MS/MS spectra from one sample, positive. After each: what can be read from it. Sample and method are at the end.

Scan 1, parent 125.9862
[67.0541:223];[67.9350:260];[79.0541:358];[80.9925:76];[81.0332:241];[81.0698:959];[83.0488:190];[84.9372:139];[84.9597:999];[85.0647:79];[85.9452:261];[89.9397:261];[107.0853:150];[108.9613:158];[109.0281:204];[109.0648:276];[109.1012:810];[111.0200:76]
Not annotated. RT = 6.7 min

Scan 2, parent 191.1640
[57.0701:165] "C4H9+";[59.0493:999] "C3H7O+";[73.0648:82] "C4H9O+";[101.0595:102] "C5H9O2+ (loss of C5H14O)";[105.9628:273];[125.9640:44];[149.0234:58];[149.9522:102];[154.9669:57];[174.0552:44]
Likely formula C10H22O3 ([M+H]+, ion C10H23O3+). Likely class: Organooxygen compounds. RT = 6.7 min.
Candidates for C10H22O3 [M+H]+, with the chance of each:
  1-(1-butoxypropan-2-yloxy)propan-2-ol, CCCCOCC(C)OCC(C)O 18%
  2-(2-butoxypropoxy)propan-1-ol, CCCCOC(C)COC(C)CO 5%
  something else 77%

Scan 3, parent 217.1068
[55.0545:66] "C4H7+";[69.0699:133] "C5H9+";[83.0491:255] "C5H7O+";[89.0593:49] "C4H9O2+";[96.9607:52];[101.0597:112] "C5H9O2+";[111.0439:560] "C6H7O2+";[111.1166:101] "C8H15+";[128.9504:46];[129.0695:49];[155.0701:999] "C8H11O3+ (loss of C2H6O2)";[156.0728:65];[157.9658:46];[173.0807:944] "C8H13O4+ (loss of C2H4O)";[174.0842:46];[199.0967:84] "C10H15O4+ (loss of H2O)";[217.1065:695] "precursor"
Tentatively Lactone G (AA-DEG), O=C1CCCCC(=O)OCCOCCO1 (C10H16O5, [M+H]+). RT = 6.6 min.
Candidates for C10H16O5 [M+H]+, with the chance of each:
  Lactone G (AA-DEG), O=C1CCCCC(=O)OCCOCCO1 61%
  something else 39%

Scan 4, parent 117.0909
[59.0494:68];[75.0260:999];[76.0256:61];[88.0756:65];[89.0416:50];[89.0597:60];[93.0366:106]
Tentative composition C6H13O2+. This ion alone may not settle the call. Much of the strong signal is not assigned to this ion. RT = 6.7 min

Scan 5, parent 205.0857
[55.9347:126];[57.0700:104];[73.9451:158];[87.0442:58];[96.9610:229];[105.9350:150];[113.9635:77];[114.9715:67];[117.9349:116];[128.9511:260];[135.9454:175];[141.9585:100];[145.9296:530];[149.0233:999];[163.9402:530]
Tentatively Monobutyl phthalate, CCCCOC(=O)c1ccccc1C(=O)O (C12H14O4, [M+H-H2O]+). Much of the strong signal is not assigned to this ion. RT = 6.7 min

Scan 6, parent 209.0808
[59.0494:420] "C3H7O+";[73.0648:69] "C4H9O+";[74.0962:43];[84.9596:999];[93.0699:55] "C7H9+";[101.0595:105] "C5H9O2+";[103.0538:43] "C8H7+";[121.0644:138] "C8H9O+ (loss of C3H4O3)";[123.0443:42] "C7H7O2+ (loss of C4H6O2)";[125.9862:182];[131.0494:254] "C9H7O+ (loss of C2H6O3)";[149.0594:266] "C9H9O2+ (loss of C2H4O2)";[163.0391:152] "C9H7O3+ (loss of C2H6O)";[163.0754:66] "C10H11O2+ (loss of CH2O2)";[177.0543:238] "C10H9O3+ (loss of CH4O)";[191.0700:314] "C11H11O3+ (loss of H2O)";[209.0805:163] "precursor"
Ion formula C11H13O4+; adduct and structure open. RT = 6.6 min.
Candidates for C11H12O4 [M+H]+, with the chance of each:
  Sinapaldehyde, COc1cc(C=CC=O)cc(OC)c1O 19%
  Methyl ferulate, COC(=O)C=Cc1ccc(O)c(OC)c1 6%
  something else 75%

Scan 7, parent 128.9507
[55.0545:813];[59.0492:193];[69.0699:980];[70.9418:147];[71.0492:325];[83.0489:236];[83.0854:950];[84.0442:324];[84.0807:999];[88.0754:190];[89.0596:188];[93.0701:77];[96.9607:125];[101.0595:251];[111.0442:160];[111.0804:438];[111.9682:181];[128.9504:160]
Not annotated. RT = 6.6 min

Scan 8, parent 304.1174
[69.0699:999] "C5H9+";[75.0258:79];[111.1167:999];[137.0595:243] "C8H9O2+";[147.0439:79] "C9H7O2+";[174.0548:56] "C10H8NO2+";[175.0387:831] "C10H7O3+";[190.8720:74];[215.1431:85];[218.0454:55] "C11H8NO4+ (loss of C5H10O)";[221.0119:148];[233.1535:79];[235.8694:69];[239.9707:51];[251.1642:46];[269.1753:253];[286.2192:567];[298.9520:50]
Tentative composition C16H18NO5+. This scan alone may not settle the call. RT = 6.7 min

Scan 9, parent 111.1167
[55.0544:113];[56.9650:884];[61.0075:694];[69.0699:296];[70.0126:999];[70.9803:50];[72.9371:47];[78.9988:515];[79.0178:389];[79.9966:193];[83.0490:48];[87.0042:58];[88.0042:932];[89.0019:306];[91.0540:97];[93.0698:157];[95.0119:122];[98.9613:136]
Tentative composition C8H15+. May be an in-source fragment. Much of the strong signal is not assigned to this ion. RT = 6.6 min

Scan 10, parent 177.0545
[55.9346:56];[75.0260:85];[89.9398:45];[96.9609:222];[107.9502:48];[113.9635:75];[114.9715:78];[117.9346:107];[118.0317:99];[128.9505:252];[135.9452:79];[149.0232:999] "C8H5O3+ (loss of C2H4)";[150.0263:54];[158.9610:52]
[M+H-H2O]+ of C10H10O4; probably Monoethyl phthalate, CCOC(=O)c1ccccc1C(=O)O or a near isomer. RT = 6.6 min.
Candidates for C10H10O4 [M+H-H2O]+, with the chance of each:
  Monoethyl phthalate, CCOC(=O)c1ccccc1C(=O)O 26%
  something else 74%

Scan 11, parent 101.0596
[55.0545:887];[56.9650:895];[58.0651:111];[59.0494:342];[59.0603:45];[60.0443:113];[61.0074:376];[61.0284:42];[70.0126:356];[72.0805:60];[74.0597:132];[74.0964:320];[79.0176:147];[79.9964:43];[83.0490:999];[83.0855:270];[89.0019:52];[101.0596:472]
Ion formula C5H9O2+; adduct and structure open. May be an in-source fragment. RT = 6.7 min

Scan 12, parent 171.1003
[69.0699:259] "C5H9+";[79.0540:147] "C6H7+ (loss of C3H8O3)";[81.0698:225] "C6H9+ (loss of C3H6O3)";[83.0852:135] "C6H11+ (loss of C3H4O3)";[89.0707:156];[89.9397:200];[93.0698:249] "C7H9+ (loss of C2H6O3)";[95.0853:128] "C7H11+ (loss of C2H4O3)";[107.0853:947] "C8H11+ (loss of CH2O2 + H2O)";[109.0647:233] "C7H9O+ (loss of C2H6O2)";[109.9586:159];[112.9556:184];[125.0960:596] "C8H13O+ (loss of CH2O2)";[128.9507:301];[130.9662:999];[135.1167:210];[153.0908:397] "C9H13O2+ (loss of H2O)";[171.0995:430] "precursor"
Likely formula C9H14O3 ([M+H]+, ion C9H15O3+). RT = 6.6 min

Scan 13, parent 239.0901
[59.0493:282] "C3H7O+";[89.0597:51] "C4H9O2+";[91.0543:77] "C7H7+";[105.0334:999] "C7H5O+";[149.0591:43] "C9H9O2+ (loss of CH7NaO3)";[161.0594:173] "C10H9O2+ (loss of H7NaO3)";[163.0751:878] "C10H11O2+ (loss of H5NaO3)";[164.0784:51];[221.0827:67];[239.0896:145] "precursor"
Tentatively Lactone G (AA-DEG), O=C1CCCCC(=O)OCCOCCO1 (C10H16O5, [M+Na]+). This ion alone may not settle the call. RT = 6.7 min

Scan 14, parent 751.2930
[137.0595:999] "C8H9O2+";[163.0752:40] "C10H11O2+";[187.0752:371] "C12H11O2+";[189.0902:43] "C12H13O2+";[269.0790:47] "C16H13O4+";[277.0853:65] "C18H13O3+";[307.0978:57] "C19H15O4+";[308.1037:45];[309.1110:143] "C19H17O4+";[321.1122:137] "C20H17O4+";[322.1188:59];[359.1267:52] "C23H19O4+";[389.1388:42] "C24H21O5+";[401.1379:50] "C25H21O5+"
Tentative composition C40H47O14+. RT = 6.7 min

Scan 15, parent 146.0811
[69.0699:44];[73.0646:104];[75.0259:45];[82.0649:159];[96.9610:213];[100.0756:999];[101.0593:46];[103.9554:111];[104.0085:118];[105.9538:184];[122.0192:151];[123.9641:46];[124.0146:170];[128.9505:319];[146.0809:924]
Likely formula C6H11NO3 ([M+H]+, ion C6H12NO3+). RT = 6.6 min

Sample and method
The study covers: Bacteria, Fungi
Mass spectrometer: Q Exactive Plus
Preparation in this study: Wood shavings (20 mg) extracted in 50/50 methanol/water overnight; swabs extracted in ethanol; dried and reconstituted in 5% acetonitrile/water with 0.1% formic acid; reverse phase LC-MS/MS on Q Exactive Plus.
Extract: 50% methanol soak
Method: reverse phase LC-MS/MS, Q Exactive Plus
Material: wood shavings extract
Project: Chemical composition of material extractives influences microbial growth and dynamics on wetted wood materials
Keywords: metabolomics, built environment, wood
